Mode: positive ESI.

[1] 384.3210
123.099, Intensität 68
106.073, Intensität 98
105.069, Intensität 1000 <C8H9+>
103.057, Intensität 42
95.086, Intensität 76 <C7H11+>
83.085, Intensität 167 <C6H11+>
81.067, Intensität 119
79.053, Intensität 189 <C6H7+>
69.071, Intensität 80 <C5H9+>
55.054, Intensität 95 <C4H7+>
What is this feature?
The ion is C26H42NO+. Likely class: Fatty Acyls. This scan alone may not settle the call. tR 3.0 min.

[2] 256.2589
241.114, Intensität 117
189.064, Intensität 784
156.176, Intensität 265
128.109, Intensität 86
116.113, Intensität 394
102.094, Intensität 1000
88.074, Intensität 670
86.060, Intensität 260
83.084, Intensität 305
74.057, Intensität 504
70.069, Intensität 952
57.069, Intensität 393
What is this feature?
Unassigned. tR 3.0 min.

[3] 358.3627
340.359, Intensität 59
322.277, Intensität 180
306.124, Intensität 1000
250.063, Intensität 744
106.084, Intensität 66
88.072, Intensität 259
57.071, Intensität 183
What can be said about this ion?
Tentative composition C22H48NO2+. This scan alone may not settle the call. Much of the strong signal is not assigned to this ion. tR 2.9 min.

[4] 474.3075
363.182, Intensität 139
362.185, Intensität 327 <C20H29NO3P+>
307.127, Intensität 142
306.127, Intensität 642 <C16H21NO3P+>
251.063, Intensität 107
250.062, Intensität 958
174.032, Intensität 73
65.041, Intensität 45
57.070, Intensität 1000 <C4H9+>
Which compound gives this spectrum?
Likely formula C28H44NO3P ([M+H]+, ion C28H45NO3P+). Likely class: Benzene and substituted derivatives. tR 3.0 min.
Ranked candidates for C28H44NO3P [M+H]+: CC(C)(C)c1ccc(OP(N)(=O)Oc2ccc(C(C)(C)C)cc2C(C)(C)C)c(C(C)(C)C)c1 (in silico): 18%; not listed: 82%

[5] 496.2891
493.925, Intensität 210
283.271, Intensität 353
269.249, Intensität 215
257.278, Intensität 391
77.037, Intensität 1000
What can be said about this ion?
Tentative composition C28H44NNaO3P+. This ion alone may not settle the call. tR 3.0 min.

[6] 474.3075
420.249, Intensität 44
419.253, Intensität 368
418.249, Intensität 912 <C24H37NO3P+ (C4H8 lost)>
364.184, Intensität 119
363.189, Intensität 268
362.189, Intensität 1000 <C20H29NO3P+>
307.131, Intensität 42
306.130, Intensität 237
250.057, Intensität 159
133.107, Intensität 54
Annotation?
Tentative composition C28H45NO3P+. tR 3.0 min.
Ranked candidates for C28H44NO3P [M+H]+: CC(C)(C)c1ccc(OP(N)(=O)Oc2ccc(C(C)(C)C)cc2C(C)(C)C)c(C(C)(C)C)c1 (in silico): 13%; not listed: 87%

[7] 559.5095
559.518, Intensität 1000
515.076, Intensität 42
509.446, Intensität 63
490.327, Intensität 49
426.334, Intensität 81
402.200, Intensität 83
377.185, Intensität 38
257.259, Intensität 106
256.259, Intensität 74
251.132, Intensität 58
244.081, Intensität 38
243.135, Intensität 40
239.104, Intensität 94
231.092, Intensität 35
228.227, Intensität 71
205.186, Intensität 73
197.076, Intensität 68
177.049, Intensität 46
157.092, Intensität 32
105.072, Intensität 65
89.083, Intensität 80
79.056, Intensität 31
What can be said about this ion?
Tentative composition C34H68N2NaO2+. This ion alone may not settle the call. tR 2.9 min.

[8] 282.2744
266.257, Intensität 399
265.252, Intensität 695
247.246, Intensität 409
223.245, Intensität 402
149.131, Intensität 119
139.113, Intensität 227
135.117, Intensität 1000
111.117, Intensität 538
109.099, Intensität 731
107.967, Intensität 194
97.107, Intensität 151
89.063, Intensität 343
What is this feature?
Not annotated. tR 3.0 min.

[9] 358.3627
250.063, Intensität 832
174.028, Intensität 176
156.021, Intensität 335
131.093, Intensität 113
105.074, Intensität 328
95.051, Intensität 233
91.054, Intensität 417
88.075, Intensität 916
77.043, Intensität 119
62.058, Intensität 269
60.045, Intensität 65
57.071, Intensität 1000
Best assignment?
Tentative composition C22H48NO2+. This scan alone may not settle the call. tR 2.9 min.

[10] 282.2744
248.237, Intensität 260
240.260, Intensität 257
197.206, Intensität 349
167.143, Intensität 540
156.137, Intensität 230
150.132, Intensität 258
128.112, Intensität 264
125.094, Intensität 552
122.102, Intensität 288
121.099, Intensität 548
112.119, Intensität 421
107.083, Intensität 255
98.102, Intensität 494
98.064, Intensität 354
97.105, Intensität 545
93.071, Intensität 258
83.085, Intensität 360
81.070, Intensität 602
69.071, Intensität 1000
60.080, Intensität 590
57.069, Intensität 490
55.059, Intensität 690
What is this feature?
Low-mass fragments fit 69.071 C5H9+, 60.080 C3H10N+, 57.069 C4H9+. tR 3.0 min.

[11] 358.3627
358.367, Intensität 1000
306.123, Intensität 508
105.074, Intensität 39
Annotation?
Tentative composition C22H48NO2+. This scan alone may not settle the call. tR 2.9 min.

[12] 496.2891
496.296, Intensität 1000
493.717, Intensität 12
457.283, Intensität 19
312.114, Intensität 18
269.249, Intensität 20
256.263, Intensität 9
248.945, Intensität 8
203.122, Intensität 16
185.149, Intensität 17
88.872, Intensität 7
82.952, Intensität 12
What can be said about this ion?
Tentative composition C28H44NNaO3P+. This ion alone may not settle the call. tR 3.0 min.

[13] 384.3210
342.278, Intensität 144 <C23H36NO+ (C3H6 lost)>
328.267, Intensität 171
286.211, Intensität 73
263.251, Intensität 72
258.188, Intensität 77
245.228, Intensität 209
230.156, Intensität 106
217.144, Intensität 291
204.132, Intensität 231
164.144, Intensität 185 <C11H18N+>
161.142, Intensität 88
148.082, Intensität 148
124.102, Intensität 216
123.098, Intensität 427
122.095, Intensität 1000 <C8H12N+>
105.071, Intensität 161 <C8H9+>
97.063, Intensität 422 <C6H9O+>
71.084, Intensität 231 <C5H11+>
67.052, Intensität 251
What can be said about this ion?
Likely the lipid FA 18:2 amide of phenylethylamine (C26H41NO, [M+H]+). This scan alone may not settle the call. tR 3.0 min.

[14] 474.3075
474.314, Intensität 1000 <C28H45NO3P+ (precursor)>
420.279, Intensität 11
420.257, Intensität 12
419.254, Intensität 75
418.249, Intensität 274 <C24H37NO3P+ (C4H8 lost)>
363.188, Intensität 23
362.188, Intensität 79 <C20H29NO3P+>
306.121, Intensität 18 <C16H21NO3P+>
250.067, Intensität 16
What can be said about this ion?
Tentative composition C28H45NO3P+. tR 3.0 min.
Ranked candidates for C28H44NO3P [M+H]+: CC(C)(C)c1ccc(OP(N)(=O)Oc2ccc(C(C)(C)C)cc2C(C)(C)C)c(C(C)(C)C)c1 (in silico): 13%; not listed: 87%

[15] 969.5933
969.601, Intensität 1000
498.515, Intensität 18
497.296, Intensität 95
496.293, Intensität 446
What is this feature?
Tentative composition C56H88N2NaO6P2+. This ion alone may not settle the call. tR 3.0 min.

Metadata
Species: Antarctic bacteria
MS platform: Agilent QTOF
Treatment: sodium nitroprusside (SNP)
Medium: CGA
Study: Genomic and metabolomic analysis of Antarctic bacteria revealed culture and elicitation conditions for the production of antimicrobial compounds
Tags: Metabolome, Antarctic, Bacteria
Repository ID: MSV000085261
